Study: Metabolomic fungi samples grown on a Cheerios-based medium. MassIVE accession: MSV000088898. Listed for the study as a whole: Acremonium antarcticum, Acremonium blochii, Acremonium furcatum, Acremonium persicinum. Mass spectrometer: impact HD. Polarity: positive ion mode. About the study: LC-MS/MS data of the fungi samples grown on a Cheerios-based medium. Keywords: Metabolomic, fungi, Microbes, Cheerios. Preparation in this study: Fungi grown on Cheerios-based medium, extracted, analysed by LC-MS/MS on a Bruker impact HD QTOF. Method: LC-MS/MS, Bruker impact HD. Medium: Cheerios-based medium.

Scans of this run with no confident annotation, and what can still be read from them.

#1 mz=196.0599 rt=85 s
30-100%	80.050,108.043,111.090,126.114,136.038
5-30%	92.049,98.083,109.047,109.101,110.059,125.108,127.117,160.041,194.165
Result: [M+H]+ of C9H9NO4, probably N-Acetyl Mesalazine, CC(=O)Nc1ccc(O)c(C(=O)O)c1. Likely class: Benzene and substituted derivatives. This scan alone may not settle the call. Estimated probability 0.80.
Assigned peaks: 136.038: C7H6NO2+ (C2H4O2 lost); 110.059: C6H8NO+ (C3H2O3 lost); 108.043: C6H6NO+ (C3H4O3 lost); 92.049: C6H6N+ (C3H4O4 lost); 80.050: C5H6N+ (C4H4O4 lost)
Structure candidates for C9H9NO4 [M+H]+, most likely first: 0.80 N-Acetyl Mesalazine, CC(=O)Nc1ccc(O)c(C(=O)O)c1; 0.20 something else

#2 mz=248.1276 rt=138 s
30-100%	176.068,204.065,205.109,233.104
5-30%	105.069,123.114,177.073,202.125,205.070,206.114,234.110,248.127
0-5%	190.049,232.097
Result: Best ion formula, uncertain: C14H18NO3+. Estimated probability 0.65.
Assigned peaks: 248.127: C14H18NO3+ (precursor); 232.097: C13H14NO3+ (CH4 lost); 204.065: C11H10NO3+ (C3H8 lost); 190.049: C10H8NO3+ (C4H10 lost); 105.069: C8H9+ (C6H9NO3 lost)

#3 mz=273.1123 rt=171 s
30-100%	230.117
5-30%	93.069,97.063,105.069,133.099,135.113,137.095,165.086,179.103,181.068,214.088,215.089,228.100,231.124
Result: Best ion formula, uncertain: C14H18NaO4+. This ion alone may not settle the call. Much of the strong signal is not assigned to this ion.
